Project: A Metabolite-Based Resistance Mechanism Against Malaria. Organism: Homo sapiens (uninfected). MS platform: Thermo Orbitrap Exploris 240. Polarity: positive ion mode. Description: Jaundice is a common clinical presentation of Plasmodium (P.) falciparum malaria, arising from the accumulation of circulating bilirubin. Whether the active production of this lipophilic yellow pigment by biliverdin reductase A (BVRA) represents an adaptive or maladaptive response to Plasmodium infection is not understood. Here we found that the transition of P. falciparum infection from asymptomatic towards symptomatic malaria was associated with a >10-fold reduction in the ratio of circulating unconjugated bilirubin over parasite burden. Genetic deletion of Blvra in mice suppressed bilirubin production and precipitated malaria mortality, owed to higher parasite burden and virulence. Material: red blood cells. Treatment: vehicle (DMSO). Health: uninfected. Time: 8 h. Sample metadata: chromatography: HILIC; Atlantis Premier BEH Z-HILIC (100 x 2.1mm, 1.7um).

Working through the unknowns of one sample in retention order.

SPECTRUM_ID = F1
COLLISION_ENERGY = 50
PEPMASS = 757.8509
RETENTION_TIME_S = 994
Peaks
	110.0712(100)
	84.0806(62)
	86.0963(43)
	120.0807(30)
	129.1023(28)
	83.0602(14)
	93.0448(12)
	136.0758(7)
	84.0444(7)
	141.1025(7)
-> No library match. Formula: undetermined. Small ions: 141.1025 C7H13N2O+, 136.0758 C8H10NO+, 129.1023 C6H13N2O+, 120.0807 C8H10N+, 110.0712 C5H8N3+, 93.0448 C5H5N2+, 86.0963 C5H12N+, 84.0806 C5H10N+, 84.0444 C4H6NO+, 83.0602 C4H7N2+. Possible markers: 120.0807 (phenylalanine immonium), 110.0712 (histidine immonium), 86.0963 (leucine or isoleucine immonium). The spectrum may be mixed.

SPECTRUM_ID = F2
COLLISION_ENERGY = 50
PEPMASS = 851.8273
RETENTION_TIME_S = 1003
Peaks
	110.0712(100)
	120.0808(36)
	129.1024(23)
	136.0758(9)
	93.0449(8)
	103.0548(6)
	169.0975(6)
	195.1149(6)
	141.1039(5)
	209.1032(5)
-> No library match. Formula: undetermined. Small ions: 169.0975 C8H13N2O2+, 136.0758 C8H10NO+, 129.1024 C6H13N2O+, 120.0808 C8H10N+, 110.0712 C5H8N3+, 93.0449 C5H5N2+. Possible markers: 120.0808 (phenylalanine immonium), 110.0712 (histidine immonium).

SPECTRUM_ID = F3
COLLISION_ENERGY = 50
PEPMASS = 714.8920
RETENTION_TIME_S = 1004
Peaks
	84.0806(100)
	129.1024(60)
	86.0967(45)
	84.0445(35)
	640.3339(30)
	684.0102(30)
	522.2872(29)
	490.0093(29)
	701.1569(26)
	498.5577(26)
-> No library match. Formula: undetermined. Small ions: 129.1024 C6H13N2O+, 86.0967 C5H12N+, 84.0806 C5H10N+, 84.0445 C4H6NO+. Possible markers: 86.0967 (leucine or isoleucine immonium), 84.0806 (lysine or pipecolate immonium), 84.0445 (glutamate or glutamine fragment).

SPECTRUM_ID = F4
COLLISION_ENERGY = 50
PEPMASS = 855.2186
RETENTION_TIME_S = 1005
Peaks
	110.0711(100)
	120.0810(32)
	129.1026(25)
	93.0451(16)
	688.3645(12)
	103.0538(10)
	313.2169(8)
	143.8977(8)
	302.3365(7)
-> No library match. Formula: undetermined. Small ions: 129.1026 C6H13N2O+, 120.0810 C8H10N+, 110.0711 C5H8N3+, 103.0538 C8H7+, 93.0451 C5H5N2+. Possible markers: 120.0810 (phenylalanine immonium), 110.0711 (histidine immonium). The spectrum may be mixed.

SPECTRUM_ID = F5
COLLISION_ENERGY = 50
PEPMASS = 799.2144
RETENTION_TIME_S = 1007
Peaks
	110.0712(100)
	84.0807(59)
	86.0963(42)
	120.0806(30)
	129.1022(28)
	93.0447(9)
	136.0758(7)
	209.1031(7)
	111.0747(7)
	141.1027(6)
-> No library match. Formula: undetermined. Small ions: 136.0758 C8H10NO+, 129.1022 C6H13N2O+, 120.0806 C8H10N+, 110.0712 C5H8N3+, 93.0447 C5H5N2+, 86.0963 C5H12N+, 84.0807 C5H10N+. Possible markers: 120.0806 (phenylalanine immonium), 110.0712 (histidine immonium), 86.0963 (leucine or isoleucine immonium). The spectrum may be mixed.

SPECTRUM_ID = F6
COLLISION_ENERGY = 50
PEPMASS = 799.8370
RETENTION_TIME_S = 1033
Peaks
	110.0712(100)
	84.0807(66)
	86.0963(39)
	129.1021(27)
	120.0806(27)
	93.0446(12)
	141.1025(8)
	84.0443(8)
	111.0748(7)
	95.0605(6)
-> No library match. Formula: undetermined. Small ions: 141.1025 C7H13N2O+, 129.1021 C6H13N2O+, 120.0806 C8H10N+, 110.0712 C5H8N3+, 95.0605 C5H7N2+, 93.0446 C5H5N2+, 86.0963 C5H12N+, 84.0807 C5H10N+, 84.0443 C4H6NO+. Possible markers: 120.0806 (phenylalanine immonium), 110.0712 (histidine immonium), 86.0963 (leucine or isoleucine immonium). The spectrum may be mixed.

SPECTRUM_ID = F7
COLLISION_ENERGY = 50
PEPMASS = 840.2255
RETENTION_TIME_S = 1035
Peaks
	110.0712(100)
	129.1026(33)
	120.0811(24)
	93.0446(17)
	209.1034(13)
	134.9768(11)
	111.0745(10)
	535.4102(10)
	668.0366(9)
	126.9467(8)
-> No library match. Formula: undetermined. Small ions: 129.1026 C6H13N2O+, 120.0811 C8H10N+, 110.0712 C5H8N3+, 93.0446 C5H5N2+. Possible markers: 120.0811 (phenylalanine immonium), 110.0712 (histidine immonium). The spectrum may be mixed.

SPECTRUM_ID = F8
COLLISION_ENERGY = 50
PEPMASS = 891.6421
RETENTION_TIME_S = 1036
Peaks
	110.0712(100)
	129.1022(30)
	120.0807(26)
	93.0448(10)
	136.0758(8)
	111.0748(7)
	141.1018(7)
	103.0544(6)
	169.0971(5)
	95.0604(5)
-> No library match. Formula: undetermined. Small ions: 169.0971 C8H13N2O2+, 141.1018 C7H13N2O+, 136.0758 C8H10NO+, 129.1022 C6H13N2O+, 120.0807 C8H10N+, 110.0712 C5H8N3+, 103.0544 C8H7+, 93.0448 C5H5N2+. Possible markers: 120.0807 (phenylalanine immonium), 110.0712 (histidine immonium).

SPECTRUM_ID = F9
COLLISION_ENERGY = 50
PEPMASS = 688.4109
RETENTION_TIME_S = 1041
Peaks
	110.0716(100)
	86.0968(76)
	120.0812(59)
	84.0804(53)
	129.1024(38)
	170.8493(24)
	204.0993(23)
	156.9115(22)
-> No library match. Formula: undetermined. Small ions: 129.1024 C6H13N2O+, 110.0716 C5H8N3+, 86.0968 C5H12N+, 84.0804 C5H10N+. Possible markers: 110.0716 (histidine immonium), 86.0968 (leucine or isoleucine immonium), 84.0804 (lysine or pipecolate immonium).

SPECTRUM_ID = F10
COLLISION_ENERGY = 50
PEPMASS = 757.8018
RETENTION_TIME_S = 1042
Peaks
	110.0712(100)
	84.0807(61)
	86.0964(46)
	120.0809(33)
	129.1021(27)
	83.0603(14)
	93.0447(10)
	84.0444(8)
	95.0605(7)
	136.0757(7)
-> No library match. Formula: undetermined. Small ions: 136.0757 C8H10NO+, 129.1021 C6H13N2O+, 120.0809 C8H10N+, 110.0712 C5H8N3+, 95.0605 C5H7N2+, 93.0447 C5H5N2+, 86.0964 C5H12N+, 84.0807 C5H10N+, 84.0444 C4H6NO+, 83.0603 C4H7N2+. Possible markers: 120.0809 (phenylalanine immonium), 110.0712 (histidine immonium), 86.0964 (leucine or isoleucine immonium). The spectrum may be mixed.

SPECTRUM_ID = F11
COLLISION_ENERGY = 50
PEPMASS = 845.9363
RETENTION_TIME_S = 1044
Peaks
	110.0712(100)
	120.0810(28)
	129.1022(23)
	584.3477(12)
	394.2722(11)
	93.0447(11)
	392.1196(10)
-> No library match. Formula: undetermined. Small ions: 129.1022 C6H13N2O+, 120.0810 C8H10N+, 110.0712 C5H8N3+, 93.0447 C5H5N2+. Possible markers: 120.0810 (phenylalanine immonium), 110.0712 (histidine immonium). The spectrum may be mixed.

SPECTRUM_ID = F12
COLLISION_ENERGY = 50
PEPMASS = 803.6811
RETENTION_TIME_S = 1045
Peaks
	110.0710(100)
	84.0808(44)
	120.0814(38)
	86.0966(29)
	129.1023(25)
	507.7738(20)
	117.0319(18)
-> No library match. Formula: undetermined. Small ions: 129.1023 C6H13N2O+, 110.0710 C5H8N3+, 86.0966 C5H12N+, 84.0808 C5H10N+. Possible markers: 110.0710 (histidine immonium), 86.0966 (leucine or isoleucine immonium), 84.0808 (lysine or pipecolate immonium).

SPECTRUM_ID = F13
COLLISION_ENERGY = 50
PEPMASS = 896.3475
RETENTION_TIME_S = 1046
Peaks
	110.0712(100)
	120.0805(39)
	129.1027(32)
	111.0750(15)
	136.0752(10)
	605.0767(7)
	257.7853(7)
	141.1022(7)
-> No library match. Formula: undetermined. Small ions: 141.1022 C7H13N2O+, 136.0752 C8H10NO+, 120.0805 C8H10N+, 110.0712 C5H8N3+. Possible markers: 120.0805 (phenylalanine immonium), 110.0712 (histidine immonium).
